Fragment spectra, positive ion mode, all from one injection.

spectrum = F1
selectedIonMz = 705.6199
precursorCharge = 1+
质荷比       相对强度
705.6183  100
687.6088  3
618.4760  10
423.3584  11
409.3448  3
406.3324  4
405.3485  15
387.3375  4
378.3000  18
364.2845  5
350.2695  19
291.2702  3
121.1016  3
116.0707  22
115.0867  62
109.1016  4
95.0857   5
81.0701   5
Tentative composition C43H81N2O5+. A better scan would help confirm this. (p = 0.66). It comes off at 714 s.
Ranked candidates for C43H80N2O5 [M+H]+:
  CCCCCCCCC=CCCCCCCCC(=O)OC(CCCCCCCC=CCCCCCCCC)CC(=O)NC(CCCN)C(=O)O (in silico) (0.12)
  CCCCCCCCC=CCCCCCCCC(=O)OC(C=CCCCCCCCC)CCCCCCCCC(=O)NC(CCCN)C(=O)O (0.04)
  not listed (0.84)
Fragment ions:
  81.0701 = C6H9+
  95.0857 = C7H11+
  109.1016 = C8H13+
  115.0867 = C5H11N2O+
  116.0707 = C5H10NO2+
  121.1016 = C9H13+
  291.2702 = C20H35O+
  350.2695 = C21H36NO3+
  364.2845 = C22H38NO3+
  378.3000 = C23H40NO3+
  387.3375 = C25H43N2O+
  405.3485 = C25H45N2O2+
  406.3324 = C25H44NO3+
  409.3448 = C24H45N2O3+
  423.3584 = C25H47N2O3+
  687.6088 = C43H79N2O4+
  705.6183 = C43H81N2O5+ precursor

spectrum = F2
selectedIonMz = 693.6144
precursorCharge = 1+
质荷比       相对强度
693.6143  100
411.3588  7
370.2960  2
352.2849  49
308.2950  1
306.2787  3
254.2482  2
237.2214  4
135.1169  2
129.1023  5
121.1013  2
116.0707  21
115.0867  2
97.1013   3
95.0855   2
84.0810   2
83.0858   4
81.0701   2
Ion C42H81N2O5+, likely [M+H]+ of C42H80N2O5; structure open. Likely class: Carboxylic acids and derivatives. A better scan would help confirm this. (p = 0.82). It comes off at 715 s.
Ranked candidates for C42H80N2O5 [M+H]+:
  CCCCCCCCC=CCCCCCCCC(=O)OC(CCCCCCCCCC)CCCCCCCC(=O)NC(CCCN)C(=O)O (0.12)
  CCCCCCCCC=CCCCCCCCC(=O)OC(CCCCCCCCCCCCCCCC)CC(=O)NC(CCCN)C(=O)O (in silico) (0.05)
  CCCCCCCCCCCCCCCC(CC(=O)NC(CCCN)C(=O)O)OC(=O)CCCCCCCCCC1CC1CCCCCC (0.04)
  not listed (0.79)
Fragment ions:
  83.0858 = C6H11+
  84.0810 = C5H10N+
  97.1013 = C7H13+
  116.0707 = C5H10NO2+
  121.1013 = C9H13+
  129.1023 = C6H13N2O+
  135.1169 = C10H15+
  237.2214 = C16H29O+
  306.2787 = C20H36NO+
  352.2849 = C21H38NO3+
  411.3588 = C24H47N2O3+
  693.6143 = C42H81N2O5+ precursor

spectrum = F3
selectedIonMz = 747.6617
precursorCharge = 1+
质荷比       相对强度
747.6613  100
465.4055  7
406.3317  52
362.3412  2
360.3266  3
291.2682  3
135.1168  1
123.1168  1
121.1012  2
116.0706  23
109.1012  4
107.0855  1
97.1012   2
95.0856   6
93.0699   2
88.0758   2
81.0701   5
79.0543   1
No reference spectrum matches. Tentative formulas, best first: C46H87N2O5+ 0.12. Fragments with one fitting formula: 116.0706 C5H10NO2+, 109.1012 C8H13+, 95.0856 C7H11+, 81.0701 C6H9+. It comes off at 716 s.

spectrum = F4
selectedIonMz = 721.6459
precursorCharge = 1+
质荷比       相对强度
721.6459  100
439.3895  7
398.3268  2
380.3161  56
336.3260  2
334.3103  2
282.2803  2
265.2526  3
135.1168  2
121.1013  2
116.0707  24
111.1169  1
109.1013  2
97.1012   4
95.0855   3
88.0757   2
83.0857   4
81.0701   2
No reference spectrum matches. Tentative formulas, best first: C44H85N2O5+ 0.15. Fragments with one fitting formula: 116.0707 C5H10NO2+, 97.1012 C7H13+, 83.0857 C6H11+. It comes off at 716 s.

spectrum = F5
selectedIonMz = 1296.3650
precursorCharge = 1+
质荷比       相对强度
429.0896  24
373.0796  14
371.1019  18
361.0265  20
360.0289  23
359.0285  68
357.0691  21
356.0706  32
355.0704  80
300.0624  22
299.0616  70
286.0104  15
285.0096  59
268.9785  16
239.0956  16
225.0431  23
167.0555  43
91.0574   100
Reads as siloxane background ion. (p = 0.95). It comes off at 718 s.

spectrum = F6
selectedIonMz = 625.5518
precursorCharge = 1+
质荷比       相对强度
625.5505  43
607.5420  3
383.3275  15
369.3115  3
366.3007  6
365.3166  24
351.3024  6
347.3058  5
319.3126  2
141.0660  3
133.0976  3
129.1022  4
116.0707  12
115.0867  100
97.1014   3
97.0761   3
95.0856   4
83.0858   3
Ion C37H73N2O5+, likely [M+H]+ of C37H72N2O5; structure open. Likely class: Carboxylic acids and derivatives. (p = 0.99). It comes off at 719 s.
Ranked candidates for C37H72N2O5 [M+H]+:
  Ornithine-containing lipid, CC(C)CCCCCCCCCCCC(=O)OC(CCCCCCCCCCCC(C)C)CC(=O)NC(CCCN)C(=O)O (0.14)
  CCCCCCCCCCCCCCCC(=O)OC(CCCCCCCC)CCCCCCC(=O)NC(CCCN)C(=O)O (0.04)
  not listed (0.82)
Fragment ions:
  95.0856 = C7H11+
  115.0867 = C5H11N2O+
  116.0707 = C5H10NO2+
  351.3024 = C21H39N2O2+
  365.3166 = C22H41N2O2+
  366.3007 = C22H40NO3+
  383.3275 = C22H43N2O3+
  625.5505 = C37H73N2O5+ precursor

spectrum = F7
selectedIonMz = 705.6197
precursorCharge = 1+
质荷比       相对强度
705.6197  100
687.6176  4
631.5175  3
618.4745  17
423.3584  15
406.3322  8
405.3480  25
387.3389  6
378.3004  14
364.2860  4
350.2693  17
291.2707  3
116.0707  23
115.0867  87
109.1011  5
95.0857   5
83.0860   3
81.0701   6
Tentative composition C43H81N2O5+. A better scan would help confirm this. (p = 0.70). It comes off at 720 s.
Ranked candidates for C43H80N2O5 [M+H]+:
  CCCCCCCCC=CCCCCCCCC(=O)OC(CCCCCCCC=CCCCCCCCC)CC(=O)NC(CCCN)C(=O)O (in silico) (0.12)
  CCCCCCCCC=CCCCCCCCC(=O)OC(C=CCCCCCCCC)CCCCCCCCC(=O)NC(CCCN)C(=O)O (0.04)
  not listed (0.84)
Fragment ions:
  81.0701 = C6H9+
  95.0857 = C7H11+
  109.1011 = C8H13+
  115.0867 = C5H11N2O+
  116.0707 = C5H10NO2+
  350.2693 = C21H36NO3+
  364.2860 = C22H38NO3+
  378.3004 = C23H40NO3+
  387.3389 = C25H43N2O+
  405.3480 = C25H45N2O2+
  406.3322 = C25H44NO3+
  423.3584 = C25H47N2O3+
  705.6197 = C43H81N2O5+ precursor

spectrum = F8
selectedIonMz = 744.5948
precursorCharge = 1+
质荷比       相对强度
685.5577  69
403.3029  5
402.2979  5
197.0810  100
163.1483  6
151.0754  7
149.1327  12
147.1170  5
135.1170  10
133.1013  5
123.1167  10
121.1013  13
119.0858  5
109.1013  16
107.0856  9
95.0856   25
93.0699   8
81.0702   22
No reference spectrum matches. Tentative formulas, best first: C42H82NO9+ 0.27; C42H83NO7P+ 0.25; C49H78NO4+ 0.23. Fragments with one fitting formula: 163.1483 C12H19+, 149.1327 C11H17+, 135.1170 C10H15+, 123.1167 C9H15+, 121.1013 C9H13+, 119.0858 C9H11+, 109.1013 C8H13+, 107.0856 C8H11+, 95.0856 C7H11+, 93.0699 C7H9+, 81.0702 C6H9+. It comes off at 720 s.

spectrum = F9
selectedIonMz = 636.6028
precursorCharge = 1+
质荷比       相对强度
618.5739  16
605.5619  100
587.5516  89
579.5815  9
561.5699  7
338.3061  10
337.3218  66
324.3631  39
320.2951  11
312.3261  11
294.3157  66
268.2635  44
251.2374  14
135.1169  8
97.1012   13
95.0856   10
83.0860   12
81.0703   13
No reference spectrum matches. Tentative formulas, best first: C39H78N3O3+ 0.25. Losses from the precursor: CH5N to 605.5619. Fragments with one fitting formula: 135.1169 C10H15+, 97.1012 C7H13+, 95.0856 C7H11+, 83.0860 C6H11+, 81.0703 C6H9+. It comes off at 720 s.

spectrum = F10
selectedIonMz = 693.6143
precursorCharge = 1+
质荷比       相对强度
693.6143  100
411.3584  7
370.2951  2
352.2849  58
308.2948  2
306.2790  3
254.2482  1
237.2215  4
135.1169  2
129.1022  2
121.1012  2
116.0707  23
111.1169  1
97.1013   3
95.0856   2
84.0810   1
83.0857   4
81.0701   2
Ion C42H81N2O5+, likely [M+H]+ of C42H80N2O5; structure open. Likely class: Carboxylic acids and derivatives. A better scan would help confirm this. (p = 0.86). It comes off at 721 s.
Ranked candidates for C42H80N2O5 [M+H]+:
  CCCCCCCCC=CCCCCCCCC(=O)OC(CCCCCCCCCC)CCCCCCCC(=O)NC(CCCN)C(=O)O (0.12)
  CCCCCCCCC=CCCCCCCCC(=O)OC(CCCCCCCCCCCCCCCC)CC(=O)NC(CCCN)C(=O)O (in silico) (0.05)
  CCCCCCCCCCCCCCCC(CC(=O)NC(CCCN)C(=O)O)OC(=O)CCCCCCCCCC1CC1CCCCCC (0.04)
  not listed (0.79)
Fragment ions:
  83.0857 = C6H11+
  97.1013 = C7H13+
  116.0707 = C5H10NO2+
  237.2215 = C16H29O+
  306.2790 = C20H36NO+
  352.2849 = C21H38NO3+
  411.3584 = C24H47N2O3+
  693.6143 = C42H81N2O5+ precursor

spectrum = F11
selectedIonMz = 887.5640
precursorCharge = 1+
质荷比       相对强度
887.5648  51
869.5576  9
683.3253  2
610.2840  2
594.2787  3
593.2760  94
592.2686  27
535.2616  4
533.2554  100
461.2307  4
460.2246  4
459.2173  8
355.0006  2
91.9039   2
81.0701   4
Tentative composition C55H75N4O6+. (p = 0.57). It comes off at 721 s.
Fragment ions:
  533.2554 = C33H33N4O3+
  592.2686 = C37H38NO6+
  593.2760 = C35H37N4O5+
  869.5576 = C55H73N4O5+
  887.5648 = C55H75N4O6+ precursor

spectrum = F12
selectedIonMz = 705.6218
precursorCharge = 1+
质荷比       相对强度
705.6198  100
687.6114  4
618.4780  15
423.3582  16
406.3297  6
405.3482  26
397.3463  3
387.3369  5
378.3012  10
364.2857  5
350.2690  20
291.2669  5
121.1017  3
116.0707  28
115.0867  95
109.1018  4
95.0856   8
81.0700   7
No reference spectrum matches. No formula scored well. Fragments with one fitting formula: 116.0707 C5H10NO2+, 115.0867 C5H11N2O+, 95.0856 C7H11+, 81.0700 C6H9+. It comes off at 722 s.

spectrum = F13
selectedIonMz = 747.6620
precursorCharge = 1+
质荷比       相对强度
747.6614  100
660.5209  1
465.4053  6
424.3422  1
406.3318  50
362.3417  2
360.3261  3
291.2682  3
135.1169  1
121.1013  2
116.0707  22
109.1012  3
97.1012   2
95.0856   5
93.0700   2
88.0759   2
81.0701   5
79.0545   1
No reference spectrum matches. Tentative formulas, best first: C46H87N2O5+ 0.11. Fragments with one fitting formula: 116.0707 C5H10NO2+, 109.1012 C8H13+, 95.0856 C7H11+, 81.0701 C6H9+. It comes off at 722 s.

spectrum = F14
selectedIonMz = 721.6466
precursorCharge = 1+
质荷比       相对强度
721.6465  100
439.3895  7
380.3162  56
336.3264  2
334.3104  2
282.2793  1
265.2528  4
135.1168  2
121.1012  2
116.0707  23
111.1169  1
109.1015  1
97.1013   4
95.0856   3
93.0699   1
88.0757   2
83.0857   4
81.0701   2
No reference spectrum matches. Tentative formulas, best first: C44H85N2O5+ 0.20. Fragments with one fitting formula: 116.0707 C5H10NO2+, 97.1013 C7H13+, 83.0857 C6H11+. It comes off at 722 s.

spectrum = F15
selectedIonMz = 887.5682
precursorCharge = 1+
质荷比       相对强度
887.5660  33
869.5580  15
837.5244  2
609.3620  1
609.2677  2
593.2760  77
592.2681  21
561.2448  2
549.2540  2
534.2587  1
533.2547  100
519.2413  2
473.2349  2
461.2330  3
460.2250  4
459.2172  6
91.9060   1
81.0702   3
Tentative composition C55H75N4O6+. (p = 0.57). It comes off at 723 s.
Fragment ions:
  533.2547 = C33H33N4O3+
  592.2681 = C37H38NO6+
  593.2760 = C35H37N4O5+
  869.5580 = C55H73N4O5+
  887.5660 = C55H75N4O6+ precursor

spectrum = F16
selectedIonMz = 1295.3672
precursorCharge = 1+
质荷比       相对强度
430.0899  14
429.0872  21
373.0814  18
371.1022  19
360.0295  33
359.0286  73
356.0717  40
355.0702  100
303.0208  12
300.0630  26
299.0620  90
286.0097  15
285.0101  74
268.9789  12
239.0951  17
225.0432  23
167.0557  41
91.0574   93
Reads as siloxane background ion. (p = 0.95). It comes off at 723 s.

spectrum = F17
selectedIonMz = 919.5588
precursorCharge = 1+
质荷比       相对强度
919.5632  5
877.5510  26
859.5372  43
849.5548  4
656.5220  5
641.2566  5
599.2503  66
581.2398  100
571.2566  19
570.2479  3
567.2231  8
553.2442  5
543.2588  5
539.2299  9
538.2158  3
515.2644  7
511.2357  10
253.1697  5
Tentative composition C55H75N4O8+. (p = 0.63). It comes off at 724 s.
Fragment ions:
  253.1697 = C17H21N2+
  539.2299 = C31H31N4O5+
  543.2588 = C31H35N4O5+
  553.2442 = C32H33N4O5+
  567.2231 = C32H31N4O6+
  581.2398 = C33H33N4O6+
  599.2503 = C33H35N4O7+
  859.5372 = C53H71N4O6+
  877.5510 = C53H73N4O7+
  919.5632 = C55H75N4O8+ precursor

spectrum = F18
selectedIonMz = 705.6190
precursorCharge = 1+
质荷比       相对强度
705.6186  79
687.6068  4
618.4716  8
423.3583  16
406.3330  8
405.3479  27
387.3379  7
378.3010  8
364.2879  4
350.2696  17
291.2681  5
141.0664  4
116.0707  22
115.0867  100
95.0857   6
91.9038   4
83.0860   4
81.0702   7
Ion C43H81N2O5+, likely [M+H]+ of C43H80N2O5; structure open. A better scan would help confirm this. (p = 0.77). It comes off at 725 s.
Ranked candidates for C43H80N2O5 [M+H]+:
  CCCCCCCCC=CCCCCCCCC(=O)OC(CCCCCCCC=CCCCCCCCC)CC(=O)NC(CCCN)C(=O)O (in silico) (0.14)
  CCCCCCCCC=CCCCCCCCC(=O)OC(C=CCCCCCCCC)CCCCCCCCC(=O)NC(CCCN)C(=O)O (0.04)
  not listed (0.82)
Fragment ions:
  81.0702 = C6H9+
  95.0857 = C7H11+
  115.0867 = C5H11N2O+
  116.0707 = C5H10NO2+
  291.2681 = C20H35O+
  350.2696 = C21H36NO3+
  378.3010 = C23H40NO3+
  387.3379 = C25H43N2O+
  405.3479 = C25H45N2O2+
  406.3330 = C25H44NO3+
  423.3583 = C25H47N2O3+
  705.6186 = C43H81N2O5+ precursor

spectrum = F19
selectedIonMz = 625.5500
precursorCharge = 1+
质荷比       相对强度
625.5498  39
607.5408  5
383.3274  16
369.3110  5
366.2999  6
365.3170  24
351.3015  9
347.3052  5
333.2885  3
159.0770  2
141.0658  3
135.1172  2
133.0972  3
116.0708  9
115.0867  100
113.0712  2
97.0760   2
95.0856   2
Ion C37H73N2O5+, likely [M+H]+ of C37H72N2O5; structure open. Likely class: Carboxylic acids and derivatives. (p = 0.99). It comes off at 725 s.
Ranked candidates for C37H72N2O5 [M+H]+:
  Ornithine-containing lipid, CC(C)CCCCCCCCCCCC(=O)OC(CCCCCCCCCCCC(C)C)CC(=O)NC(CCCN)C(=O)O (0.14)
  CCCCCCCCCCCCCCCC(=O)OC(CCCCCCCC)CCCCCCC(=O)NC(CCCN)C(=O)O (0.04)
  not listed (0.82)
Fragment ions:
  115.0867 = C5H11N2O+
  116.0708 = C5H10NO2+
  351.3015 = C21H39N2O2+
  365.3170 = C22H41N2O2+
  366.2999 = C22H40NO3+
  369.3110 = C21H41N2O3+
  383.3274 = C22H43N2O3+
  607.5408 = C37H71N2O4+
  625.5498 = C37H73N2O5+ precursor

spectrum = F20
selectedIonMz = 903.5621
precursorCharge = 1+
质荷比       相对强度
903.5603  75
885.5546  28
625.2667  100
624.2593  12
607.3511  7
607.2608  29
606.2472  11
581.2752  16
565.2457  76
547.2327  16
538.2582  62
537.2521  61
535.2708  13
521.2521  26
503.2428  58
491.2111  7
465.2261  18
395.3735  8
Ion C55H75N4O7+, likely [M+H]+ of C55H74N4O7; structure open. Likely class: Tetrapyrroles and derivatives. (p = 0.74). It comes off at 726 s.
Ranked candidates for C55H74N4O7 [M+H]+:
  C=Cc1c(C)c2cc3nc(c4c5nc(cc6[nH]c(cc1[nH]2)c(C)c6CC)C(C)=C5C(=O)OC4(O)C(=O)OC)C(CCC(=O)OCC=C(C)CCCC(C)CCCC(C)CCCC(C)C)C3C (0.42)
  not listed (0.58)
Fragment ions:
  395.3735 = C23H47N4O+
  537.2521 = C32H33N4O4+
  547.2327 = C33H31N4O4+
  565.2457 = C33H33N4O5+
  581.2752 = C34H37N4O5+
  606.2472 = C37H36NO7+
  607.2608 = C37H37NO7+•
  624.2593 = C35H36N4O7+•
  625.2667 = C35H37N4O7+
  885.5546 = C55H73N4O6+
  903.5603 = C55H75N4O7+ precursor

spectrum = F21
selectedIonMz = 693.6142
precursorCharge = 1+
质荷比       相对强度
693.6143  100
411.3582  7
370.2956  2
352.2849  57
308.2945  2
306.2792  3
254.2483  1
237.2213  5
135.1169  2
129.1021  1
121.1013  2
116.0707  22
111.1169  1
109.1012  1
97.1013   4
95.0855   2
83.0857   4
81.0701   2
Ion C42H81N2O5+, likely [M+H]+ of C42H80N2O5; structure open. Likely class: Carboxylic acids and derivatives. A better scan would help confirm this. (p = 0.81). It comes off at 727 s.
Ranked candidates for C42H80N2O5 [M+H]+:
  CCCCCCCCC=CCCCCCCCC(=O)OC(CCCCCCCCCC)CCCCCCCC(=O)NC(CCCN)C(=O)O (0.10)
  CCCCCCCCC=CCCCCCCCC(=O)OC(CCCCCCCCCCCCCCCC)CC(=O)NC(CCCN)C(=O)O (in silico) (0.05)
  CCCCCCCCCCCCCCCC(CC(=O)NC(CCCN)C(=O)O)OC(=O)CCCCCCCCCC1CC1CCCCCC (0.03)
  not listed (0.82)
Fragment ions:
  83.0857 = C6H11+
  97.1013 = C7H13+
  116.0707 = C5H10NO2+
  237.2213 = C16H29O+
  306.2792 = C20H36NO+
  352.2849 = C21H38NO3+
  411.3582 = C24H47N2O3+
  693.6143 = C42H81N2O5+ precursor

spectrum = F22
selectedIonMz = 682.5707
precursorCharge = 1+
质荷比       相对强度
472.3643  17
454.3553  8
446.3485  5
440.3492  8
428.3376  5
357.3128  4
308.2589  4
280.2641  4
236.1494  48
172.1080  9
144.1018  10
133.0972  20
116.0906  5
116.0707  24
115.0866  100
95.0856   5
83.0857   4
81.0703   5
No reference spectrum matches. No formula scored well. Fragments with one fitting formula: 133.0972 C5H13N2O2+, 116.0707 C5H10NO2+, 115.0866 C5H11N2O+, 81.0703 C6H9+. It comes off at 727 s.

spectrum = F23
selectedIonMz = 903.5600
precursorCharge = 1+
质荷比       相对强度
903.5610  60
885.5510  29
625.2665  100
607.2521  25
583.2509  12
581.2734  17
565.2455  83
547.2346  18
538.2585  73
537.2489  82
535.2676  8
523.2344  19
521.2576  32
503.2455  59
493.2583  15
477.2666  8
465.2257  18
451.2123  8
Ion C55H75N4O7+, likely [M+H]+ of C55H74N4O7; structure open. Likely class: Tetrapyrroles and derivatives. (p = 0.73). It comes off at 728 s.
Ranked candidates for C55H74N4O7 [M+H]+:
  C=Cc1c(C)c2cc3nc(c4c5nc(cc6[nH]c(cc1[nH]2)c(C)c6CC)C(C)=C5C(=O)OC4(O)C(=O)OC)C(CCC(=O)OCC=C(C)CCCC(C)CCCC(C)CCCC(C)C)C3C (0.42)
  not listed (0.58)
Fragment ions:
  465.2257 = C28H33O6+
  523.2344 = C31H31N4O4+
  537.2489 = C32H33N4O4+
  547.2346 = C33H31N4O4+
  565.2455 = C33H33N4O5+
  581.2734 = C34H37N4O5+
  607.2521 = C35H35N4O6+
  625.2665 = C35H37N4O7+
  885.5510 = C55H73N4O6+
  903.5610 = C55H75N4O7+ precursor

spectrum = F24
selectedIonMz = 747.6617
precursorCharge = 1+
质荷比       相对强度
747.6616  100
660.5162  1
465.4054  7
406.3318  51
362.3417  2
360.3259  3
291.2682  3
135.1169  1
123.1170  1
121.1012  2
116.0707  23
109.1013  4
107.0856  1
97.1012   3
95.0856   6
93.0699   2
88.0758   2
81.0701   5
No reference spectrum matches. Tentative formulas, best first: C46H87N2O5+ 0.11. Fragments with one fitting formula: 116.0707 C5H10NO2+, 109.1013 C8H13+, 97.1012 C7H13+, 95.0856 C7H11+, 81.0701 C6H9+. It comes off at 728 s.

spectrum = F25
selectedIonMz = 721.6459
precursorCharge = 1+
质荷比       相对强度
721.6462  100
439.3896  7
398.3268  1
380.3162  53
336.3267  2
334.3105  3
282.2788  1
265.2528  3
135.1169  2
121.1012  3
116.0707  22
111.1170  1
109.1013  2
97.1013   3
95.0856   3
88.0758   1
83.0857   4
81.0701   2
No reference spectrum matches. Tentative formulas, best first: C44H85N2O5+ 0.15. Fragments with one fitting formula: 116.0707 C5H10NO2+, 97.1013 C7H13+, 95.0856 C7H11+, 83.0857 C6H11+. It comes off at 729 s.

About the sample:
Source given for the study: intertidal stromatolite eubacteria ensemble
Mass spectrometer: Q Exactive
Study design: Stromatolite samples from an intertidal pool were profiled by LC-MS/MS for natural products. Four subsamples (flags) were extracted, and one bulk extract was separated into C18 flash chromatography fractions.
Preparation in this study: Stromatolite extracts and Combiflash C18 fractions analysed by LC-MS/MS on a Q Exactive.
Sample metadata: flag: 3; setting: intertidal pool; material: stromatolite
Title: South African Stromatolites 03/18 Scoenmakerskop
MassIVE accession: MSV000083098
